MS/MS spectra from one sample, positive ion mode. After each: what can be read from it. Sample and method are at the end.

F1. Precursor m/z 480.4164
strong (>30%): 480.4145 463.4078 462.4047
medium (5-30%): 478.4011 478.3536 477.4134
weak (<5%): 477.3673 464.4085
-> Tentative formulas, best first: C28H54N3O3+, score 0.83. The first would be C28H53N3O3 as [M+H]+. Precursor loses H2O to 462.4047. Retention 549 s.

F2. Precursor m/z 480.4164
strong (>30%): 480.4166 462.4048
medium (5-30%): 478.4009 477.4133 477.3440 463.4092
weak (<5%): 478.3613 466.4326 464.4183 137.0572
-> Tentative formulas, best first: C28H54N3O3+, score 0.87. The first would be C28H53N3O3 as [M+H]+. Precursor loses H2O to 462.4048. Retention 544 s.

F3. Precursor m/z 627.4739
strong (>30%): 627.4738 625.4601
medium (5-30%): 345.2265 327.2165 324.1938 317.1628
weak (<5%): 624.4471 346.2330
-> Tentative formulas, best first: C38H63N2O5+, score 0.14. Retention 632 s.

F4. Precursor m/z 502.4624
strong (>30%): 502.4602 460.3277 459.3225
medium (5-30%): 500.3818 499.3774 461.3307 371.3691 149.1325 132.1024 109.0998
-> Composition C33H60NO2+; not identified further. This scan alone may not settle the call. Some main peaks are unassigned, so the spectrum may be mixed. Retention 531 s.

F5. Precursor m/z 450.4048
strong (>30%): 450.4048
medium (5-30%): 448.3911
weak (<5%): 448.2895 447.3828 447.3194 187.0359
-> Tentative formulas, best first: C27H52N3O2+, score 0.30. Retention 550 s.

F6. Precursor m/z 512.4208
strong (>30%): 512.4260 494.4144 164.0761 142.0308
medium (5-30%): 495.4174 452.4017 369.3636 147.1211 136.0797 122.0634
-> Precursor loses C2H4O2 to 452.4017. Retention 467 s.

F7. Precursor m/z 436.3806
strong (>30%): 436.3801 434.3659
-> Tentative formulas, best first: C27H50NO3+, score 0.55. The first would be C27H49NO3 as [M+H]+. Retention 611 s.

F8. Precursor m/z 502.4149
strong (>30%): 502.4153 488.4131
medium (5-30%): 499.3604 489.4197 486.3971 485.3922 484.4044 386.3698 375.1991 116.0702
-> Precursor loses H2O to 484.4044. Small ions: 116.0702 C5H10NO2+. Retention 572 s.

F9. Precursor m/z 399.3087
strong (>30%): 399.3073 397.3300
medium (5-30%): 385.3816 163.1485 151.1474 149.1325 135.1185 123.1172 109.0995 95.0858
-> Small ions: 135.1185 C10H15+. Retention 531 s.

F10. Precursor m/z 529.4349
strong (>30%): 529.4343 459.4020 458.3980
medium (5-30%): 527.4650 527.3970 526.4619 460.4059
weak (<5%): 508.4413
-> Tentative formulas, best first: C28H57N4O5+, score 0.20; C33H57N2O3+, score 0.12. Retention 534 s.

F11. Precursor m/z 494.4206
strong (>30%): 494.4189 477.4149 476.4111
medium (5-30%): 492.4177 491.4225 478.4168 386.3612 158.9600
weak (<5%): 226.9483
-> Tentative formulas, best first: C30H56NO4+, score 0.92. The first would be C30H55NO4 as [M+H]+. Assuming C30H56NO4+: assigned ions: 476.4111 C30H54NO3+, 386.3612 C23H48NO3+. Precursor loses H2O to 476.4111. Retention 602 s.

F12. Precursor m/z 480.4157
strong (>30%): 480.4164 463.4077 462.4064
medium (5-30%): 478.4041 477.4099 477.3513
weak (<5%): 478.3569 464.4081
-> Best ion formula, uncertain: C33H54NO+. Retention 547 s.
Fragment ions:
- 480.4164 C33H54NO+ (precursor)
- 462.4064 C33H52N+ loss of H2O

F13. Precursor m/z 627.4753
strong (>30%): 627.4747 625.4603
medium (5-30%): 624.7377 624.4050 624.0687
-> Tentative formulas, best first: C36H68O6P+, score 0.23. Retention 622 s.

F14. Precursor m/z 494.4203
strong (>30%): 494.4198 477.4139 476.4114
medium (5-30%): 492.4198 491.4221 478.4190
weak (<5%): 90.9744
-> Tentative formulas, best first: C30H56NO4+, score 0.92. The first would be C30H55NO4 as [M+H]+. Precursor loses H2O to 476.4114. Retention 603 s.

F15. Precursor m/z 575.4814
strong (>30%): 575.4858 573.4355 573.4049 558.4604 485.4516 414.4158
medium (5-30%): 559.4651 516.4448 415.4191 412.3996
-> No confident match or formula. Retention 499 s.

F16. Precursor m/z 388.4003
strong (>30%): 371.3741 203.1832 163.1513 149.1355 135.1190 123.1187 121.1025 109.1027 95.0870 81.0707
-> Precursor loses NH3 to 371.3741. Small ions: 121.1025 C9H13+, 109.1027 C8H13+, 95.0870 C7H11+, 81.0707 C6H9+. Retention 498 s.

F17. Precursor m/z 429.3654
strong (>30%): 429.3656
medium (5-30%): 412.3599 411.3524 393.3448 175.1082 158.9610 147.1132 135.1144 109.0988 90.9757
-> Precursor loses H2O to 411.3524, 2 H2O to 393.3448. Retention 564 s.

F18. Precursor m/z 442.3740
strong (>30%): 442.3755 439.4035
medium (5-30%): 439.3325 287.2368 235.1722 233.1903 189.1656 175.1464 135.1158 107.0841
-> Best ion formula, uncertain: C30H49O2+. What was isolated is the M+1 isotope of that ion. Retention 535 s.

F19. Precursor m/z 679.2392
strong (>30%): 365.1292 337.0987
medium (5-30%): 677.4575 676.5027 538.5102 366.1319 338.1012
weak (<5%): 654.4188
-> Tentative formulas, best first: C36H39O13+, score 0.26. Retention 567 s.

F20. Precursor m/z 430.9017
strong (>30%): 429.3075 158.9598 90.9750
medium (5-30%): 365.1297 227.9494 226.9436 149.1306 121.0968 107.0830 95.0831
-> Reads as inorganic or metal-containing ion. Retention 600 s.

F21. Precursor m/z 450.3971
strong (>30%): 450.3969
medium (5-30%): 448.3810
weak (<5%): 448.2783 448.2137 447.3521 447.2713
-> Tentative formulas, best first: C28H52NO3+, score 0.28. Retention 582 s.

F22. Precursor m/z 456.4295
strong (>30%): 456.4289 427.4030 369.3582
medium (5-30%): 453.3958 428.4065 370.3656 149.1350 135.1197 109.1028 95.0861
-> Small ions: 109.1028 C8H13+, 95.0861 C7H11+. Retention 491 s.

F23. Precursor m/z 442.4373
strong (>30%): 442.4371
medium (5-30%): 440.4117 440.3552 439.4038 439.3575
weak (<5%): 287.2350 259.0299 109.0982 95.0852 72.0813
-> Small ions: 72.0813 C4H10N+. Retention 547 s.

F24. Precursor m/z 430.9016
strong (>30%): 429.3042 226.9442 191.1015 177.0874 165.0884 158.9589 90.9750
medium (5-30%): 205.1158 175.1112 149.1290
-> Reads as inorganic or metal-containing ion. This scan alone may not settle the call. Retention 603 s.

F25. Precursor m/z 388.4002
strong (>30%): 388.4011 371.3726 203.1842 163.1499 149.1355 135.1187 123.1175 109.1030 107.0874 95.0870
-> Precursor loses NH3 to 371.3726. Small ions: 163.1499 C12H19+, 123.1175 C9H15+, 109.1030 C8H13+, 95.0870 C7H11+. Retention 496 s.

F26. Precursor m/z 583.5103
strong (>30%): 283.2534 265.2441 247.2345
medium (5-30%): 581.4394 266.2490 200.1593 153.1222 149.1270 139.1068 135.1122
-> Small ions: 149.1270 C6H17N2O2+. Retention 632 s.

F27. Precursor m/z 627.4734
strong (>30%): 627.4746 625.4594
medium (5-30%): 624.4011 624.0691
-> Tentative formulas, best first: C36H68O6P+, score 0.25. Retention 621 s.

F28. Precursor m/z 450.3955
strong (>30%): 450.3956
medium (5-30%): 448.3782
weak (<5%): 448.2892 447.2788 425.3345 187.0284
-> Tentative formulas, best first: C28H52NO3+, score 0.40. Retention 623 s.

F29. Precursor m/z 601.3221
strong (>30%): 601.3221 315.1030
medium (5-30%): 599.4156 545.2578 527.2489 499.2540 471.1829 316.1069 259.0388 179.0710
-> Tentative formulas, best first: C30H49O12+, score 0.28. Precursor loses C4H8 to 545.2578. Retention 492 s.

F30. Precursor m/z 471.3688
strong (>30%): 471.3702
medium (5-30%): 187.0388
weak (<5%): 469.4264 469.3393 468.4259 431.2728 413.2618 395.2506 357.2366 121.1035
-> Unknown. Retention 508 s.

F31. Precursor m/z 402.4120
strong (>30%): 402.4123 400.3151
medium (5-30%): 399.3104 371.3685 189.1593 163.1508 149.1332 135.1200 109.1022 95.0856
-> Composition C28H52N+; not identified further. Retention 516 s.

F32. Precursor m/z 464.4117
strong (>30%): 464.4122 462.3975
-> Tentative formulas, best first: C29H54NO3+, score 0.51. The first would be C29H53NO3 as [M+H]+. Retention 590 s.

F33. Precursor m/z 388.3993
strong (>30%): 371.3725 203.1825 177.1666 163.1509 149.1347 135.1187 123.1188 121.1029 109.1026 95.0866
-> Precursor loses NH3 to 371.3725. Small ions: 121.1029 C9H13+, 109.1026 C8H13+, 95.0866 C7H11+. Retention 501 s.

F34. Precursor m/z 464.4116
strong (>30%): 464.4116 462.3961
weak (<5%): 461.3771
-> Tentative formulas, best first: C29H54NO3+, score 0.60. The first would be C29H53NO3 as [M+H]+. Retention 598 s.

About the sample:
Organism: Homo sapiens
Acquired on: impact
Material: Urine
Method: C18 RP-UHPLC, positive mode, Bruker Maxis Impact
Dataset: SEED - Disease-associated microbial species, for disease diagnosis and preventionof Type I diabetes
